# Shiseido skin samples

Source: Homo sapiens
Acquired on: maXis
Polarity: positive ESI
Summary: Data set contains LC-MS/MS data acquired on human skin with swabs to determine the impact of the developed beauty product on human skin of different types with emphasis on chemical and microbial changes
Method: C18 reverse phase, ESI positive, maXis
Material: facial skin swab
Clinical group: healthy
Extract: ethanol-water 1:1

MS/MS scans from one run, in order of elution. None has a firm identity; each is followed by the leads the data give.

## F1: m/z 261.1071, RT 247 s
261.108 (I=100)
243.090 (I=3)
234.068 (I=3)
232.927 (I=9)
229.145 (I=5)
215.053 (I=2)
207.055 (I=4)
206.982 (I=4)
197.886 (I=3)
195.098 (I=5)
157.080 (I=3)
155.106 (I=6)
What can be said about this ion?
Tentative composition C13H18NaO4+. This scan alone may not settle the call.

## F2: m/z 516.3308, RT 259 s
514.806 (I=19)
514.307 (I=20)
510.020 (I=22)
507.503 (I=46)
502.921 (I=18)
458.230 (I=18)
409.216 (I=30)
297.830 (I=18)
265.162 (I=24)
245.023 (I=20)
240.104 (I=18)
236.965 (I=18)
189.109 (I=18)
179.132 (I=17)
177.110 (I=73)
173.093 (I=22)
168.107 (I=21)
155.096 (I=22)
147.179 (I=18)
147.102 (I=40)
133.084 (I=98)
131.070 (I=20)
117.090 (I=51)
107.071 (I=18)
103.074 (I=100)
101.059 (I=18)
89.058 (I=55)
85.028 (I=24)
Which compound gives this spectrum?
Small ions: 89.058 C4H9O2+. Commonly read as 89.058 (polyethylene glycol unit), though other structures fit.

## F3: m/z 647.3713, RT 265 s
647.374 (I=42) <C36H55O10+ precursor>
639.205 (I=3)
632.269 (I=4)
615.302 (I=3)
587.677 (I=3)
569.913 (I=3)
471.348 (I=4)
470.486 (I=3)
454.340 (I=32)
453.336 (I=100) <C30H45O3+>
453.219 (I=3)
436.336 (I=3)
435.331 (I=7)
424.246 (I=3)
389.322 (I=4)
357.244 (I=7) <C23H33O3+>
337.244 (I=3)
317.220 (I=3)
273.184 (I=5) <C18H25O2+>
267.213 (I=5) <C20H27+>
259.170 (I=4)
246.148 (I=3)
243.204 (I=3)
214.169 (I=5)
191.180 (I=3)
177.110 (I=8)
149.019 (I=3)
103.077 (I=4)
Identity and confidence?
Tentatively CC1(C(=O)O)CCC2(C)CCC3(C)C(=CC(=O)C4C5(C)CCC(OC6OC(C(=O)O)C(O)C(O)C6O)C(C)(C)C5CCC43C)C2C1 or a related isomer (C36H54O10, [M+H]+). This scan alone may not settle the call. Estimated probability 0.61.
Ranked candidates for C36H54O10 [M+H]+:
- CC1(C(=O)O)CCC2(C)CCC3(C)C(=CC(=O)C4C5(C)CCC(OC6OC(C(=O)O)C(O)C(O)C6O)C(C)(C)C5CCC43C)C2C1 (61%)
- CC1(C(=O)O)CCC2(C)CCC3(C)C(=CC(=O)C4C5(C)CCC(OC(=O)C(O)C(O)C(O)C(O)C=O)C(C)(C)C5CCC43C)C2C1 (4%)
- not listed (35%)

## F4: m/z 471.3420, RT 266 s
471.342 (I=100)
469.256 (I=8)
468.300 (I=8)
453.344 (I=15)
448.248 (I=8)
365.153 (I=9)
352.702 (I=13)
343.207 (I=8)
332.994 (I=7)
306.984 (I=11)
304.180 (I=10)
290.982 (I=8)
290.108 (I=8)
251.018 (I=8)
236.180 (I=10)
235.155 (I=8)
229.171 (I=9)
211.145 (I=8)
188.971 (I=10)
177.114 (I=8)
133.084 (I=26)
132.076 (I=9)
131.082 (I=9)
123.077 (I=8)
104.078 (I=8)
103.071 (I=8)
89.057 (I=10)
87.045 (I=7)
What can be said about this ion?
Tentative composition C30H47O4+. This scan alone may not settle the call.

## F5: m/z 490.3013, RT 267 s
473.814 (I=18)
458.136 (I=13)
411.327 (I=13)
359.195 (I=25)
329.204 (I=15)
323.209 (I=18)
275.166 (I=18)
259.810 (I=13)
253.162 (I=13) <C11H25O6+>
235.152 (I=36) <C11H23O5+>
233.069 (I=14)
227.098 (I=14)
209.130 (I=14)
209.030 (I=14) <C6H9O8+>
191.124 (I=32)
158.092 (I=14)
147.100 (I=31) <C7H15O3+>
133.088 (I=34)
117.092 (I=20) <C6H13O2+>
103.075 (I=100) <C5H11O2+>
89.060 (I=33) <C4H9O2+>
Annotation?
Tentative composition C24H44NO9+. Estimated probability 0.51.
Ranked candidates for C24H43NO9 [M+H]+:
- CC(COCCOCCOc1ccc(N)cc1)OCC(C)OCCOCCOCCOCCO (34%)
- not listed (66%)

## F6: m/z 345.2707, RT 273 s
345.273 (I=50) <C18H37N2O4+ precursor>
329.660 (I=9)
328.228 (I=7)
326.932 (I=6)
320.919 (I=7)
314.882 (I=8)
290.895 (I=8)
272.885 (I=4)
248.933 (I=5)
237.072 (I=8)
230.925 (I=11)
227.220 (I=26)
226.865 (I=3)
226.255 (I=13) <C15H32N+>
226.215 (I=100) <C14H28NO+>
222.138 (I=5)
213.879 (I=6)
212.847 (I=9)
146.071 (I=8)
Which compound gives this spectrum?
Tentative composition C18H37N2O4+. This scan alone may not settle the call. Estimated probability 0.67.
Ranked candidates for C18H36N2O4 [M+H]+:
- CCCCCCCCCCCC(=O)NCCN(CCO)CC(=O)O (32%)
- not listed (68%)

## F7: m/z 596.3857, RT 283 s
594.368 (I=16)
543.805 (I=15)
484.227 (I=18)
440.250 (I=17)
421.894 (I=20)
417.239 (I=15)
344.935 (I=19)
326.825 (I=23)
315.172 (I=21) <C23H23O+>
294.703 (I=17)
244.146 (I=22)
243.114 (I=16) <C19H15+>
241.148 (I=16)
222.152 (I=18)
221.182 (I=17)
217.095 (I=15)
191.120 (I=16)
189.131 (I=18)
177.110 (I=18)
175.125 (I=15)
161.116 (I=18) <C8H17O3+>
147.101 (I=100) <C7H15O3+>
133.085 (I=75)
131.073 (I=33)
117.086 (I=31)
103.073 (I=71)
89.060 (I=45)
88.045 (I=18)
Annotation?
Tentative composition C32H54NO9+. This spectrum alone may not be enough to confirm it. Estimated probability 0.58.
Ranked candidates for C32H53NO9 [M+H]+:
- CC(=O)NC1C(OC2CC3C4CCC(C(C)CCC(=O)O)C4(C)CCC3C3(C)CCC(O)CC23)OC(CO)C(O)C1O (6%)
- CC(=O)NC1C(OC2CCC3(C)C(C2)CC(O)C2C3CCC3(C)C(C(C)CCC(=O)O)CCC23)OC(CO)C(O)C1O (4%)
- CC(=O)NC1C(OC2CC3CC(O)CCC3(C)C3CCC4(C)C(C(C)CCC(=O)O)CCC4C23)OC(CO)C(O)C1O (3%)
- CC(=O)NC1C(OC2CCC3(C)C(CCC4C3CC(O)C3(C)C(C(C)CCC(=O)O)CCC43)C2)OC(CO)C(O)C1O (3%)
- not listed (84%)

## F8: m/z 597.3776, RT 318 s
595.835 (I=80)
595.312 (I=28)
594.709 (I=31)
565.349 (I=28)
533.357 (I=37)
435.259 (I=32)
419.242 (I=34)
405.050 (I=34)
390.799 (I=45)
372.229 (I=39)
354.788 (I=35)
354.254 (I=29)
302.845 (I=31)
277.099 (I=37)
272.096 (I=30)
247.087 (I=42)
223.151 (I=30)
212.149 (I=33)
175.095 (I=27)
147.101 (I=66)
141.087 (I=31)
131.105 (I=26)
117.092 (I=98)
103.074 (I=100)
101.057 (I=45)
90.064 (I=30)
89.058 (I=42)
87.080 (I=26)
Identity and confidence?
Mass differences fit CH4O to 565.349, CH2O2 + H2O to 533.357. Small ions: 89.058 C4H9O2+. Commonly read as 89.058 (polyethylene glycol unit), though other structures fit.

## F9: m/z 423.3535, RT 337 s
423.360 (I=20) <C25H47N2O3+ precursor>
421.262 (I=2)
406.182 (I=2)
405.160 (I=2)
404.100 (I=2)
394.226 (I=1)
389.449 (I=1)
387.245 (I=2)
385.238 (I=2)
369.152 (I=2)
353.233 (I=1)
351.115 (I=1)
330.710 (I=2)
322.301 (I=7)
321.769 (I=1)
321.297 (I=32)
320.295 (I=100) <C21H38NO+>
316.056 (I=1)
315.963 (I=2)
299.841 (I=2)
272.888 (I=2)
271.125 (I=2)
254.871 (I=4)
243.094 (I=1)
233.181 (I=2)
223.189 (I=2)
140.104 (I=2)
107.082 (I=3)
What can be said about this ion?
Tentative composition C25H47N2O3+. This scan alone may not settle the call. Estimated probability 0.70.
Ranked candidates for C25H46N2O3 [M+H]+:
- CCCCCC=CCC=CCCCCCCCC(=O)NCCC[N+](C)(C)CC(=O)[O-] (28%)
- not listed (72%)

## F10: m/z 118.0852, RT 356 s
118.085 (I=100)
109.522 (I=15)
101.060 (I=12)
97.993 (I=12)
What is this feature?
Tentative composition C5H12NO2+. This scan alone may not settle the call.

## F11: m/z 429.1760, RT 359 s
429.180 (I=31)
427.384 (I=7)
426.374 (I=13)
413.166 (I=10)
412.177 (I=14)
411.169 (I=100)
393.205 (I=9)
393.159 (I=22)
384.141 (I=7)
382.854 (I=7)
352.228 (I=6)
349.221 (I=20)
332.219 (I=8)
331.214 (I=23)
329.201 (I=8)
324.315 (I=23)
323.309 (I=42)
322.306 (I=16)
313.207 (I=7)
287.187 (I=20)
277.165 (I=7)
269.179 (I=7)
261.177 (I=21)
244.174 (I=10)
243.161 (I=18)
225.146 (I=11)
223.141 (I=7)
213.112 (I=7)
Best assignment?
Mass differences fit H2O to 411.169, SO3 to 349.221.

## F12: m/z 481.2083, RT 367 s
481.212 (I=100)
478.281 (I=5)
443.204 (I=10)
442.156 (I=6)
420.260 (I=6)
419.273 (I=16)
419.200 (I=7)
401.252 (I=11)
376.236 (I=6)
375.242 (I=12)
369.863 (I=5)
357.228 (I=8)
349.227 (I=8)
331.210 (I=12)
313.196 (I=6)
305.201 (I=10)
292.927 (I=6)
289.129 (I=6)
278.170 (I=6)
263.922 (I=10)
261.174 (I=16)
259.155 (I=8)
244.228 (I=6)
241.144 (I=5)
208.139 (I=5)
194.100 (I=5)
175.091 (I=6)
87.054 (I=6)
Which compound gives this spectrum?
Mass differences fit SO3 to 401.252. Small ions: 87.054 C3H7N2O+.

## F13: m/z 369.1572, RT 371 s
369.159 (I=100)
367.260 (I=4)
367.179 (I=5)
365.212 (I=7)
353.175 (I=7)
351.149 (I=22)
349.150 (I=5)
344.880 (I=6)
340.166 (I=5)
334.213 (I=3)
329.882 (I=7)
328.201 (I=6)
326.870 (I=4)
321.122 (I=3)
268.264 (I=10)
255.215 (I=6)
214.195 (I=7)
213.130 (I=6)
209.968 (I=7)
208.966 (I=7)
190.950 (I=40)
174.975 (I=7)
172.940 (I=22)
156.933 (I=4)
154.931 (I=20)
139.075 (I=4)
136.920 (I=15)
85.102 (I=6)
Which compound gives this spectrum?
Mass differences fit H2O to 351.149, HF to 349.150. Small ions: 85.102 C6H13+.

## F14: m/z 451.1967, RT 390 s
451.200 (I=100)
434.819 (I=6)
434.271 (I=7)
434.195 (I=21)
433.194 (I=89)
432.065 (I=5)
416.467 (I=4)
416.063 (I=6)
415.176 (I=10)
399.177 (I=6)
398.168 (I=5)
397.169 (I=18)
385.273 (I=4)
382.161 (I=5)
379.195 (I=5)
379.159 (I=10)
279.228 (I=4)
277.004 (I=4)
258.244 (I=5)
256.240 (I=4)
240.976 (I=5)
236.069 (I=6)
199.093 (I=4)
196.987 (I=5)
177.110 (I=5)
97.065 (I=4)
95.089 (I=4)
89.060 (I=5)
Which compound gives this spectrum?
Mass differences fit 2 H2O to 415.176. Small ions: 89.060 C4H9O2+.

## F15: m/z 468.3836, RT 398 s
468.388 (I=46) <C24H54NO7+ precursor>
463.928 (I=1)
453.373 (I=7)
452.365 (I=33)
451.454 (I=1)
451.364 (I=100) <C24H51O7+ (NH3 lost)>
414.159 (I=1)
413.180 (I=1)
301.275 (I=4)
283.170 (I=6)
259.252 (I=2)
258.241 (I=2)
257.248 (I=11) <C16H33O2+>
221.133 (I=2)
213.220 (I=2)
177.111 (I=10)
169.193 (I=3)
165.157 (I=1)
151.090 (I=2)
134.095 (I=1)
133.086 (I=13)
125.130 (I=1)
117.091 (I=1)
113.129 (I=1)
111.117 (I=2)
95.087 (I=1)
91.078 (I=1)
89.058 (I=8)
What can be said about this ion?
Tentatively Hexaethylene glycol monododecyl ether, CCCCCCCCCCCCOCCOCCOCCOCCOCCOCCO or a related isomer (C24H50O7, [M+NH4]+). Estimated probability 0.69.
Ranked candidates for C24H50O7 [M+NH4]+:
- Hexaethylene glycol monododecyl ether, CCCCCCCCCCCCOCCOCCOCCOCCOCCOCCO (69%)
- not listed (31%)
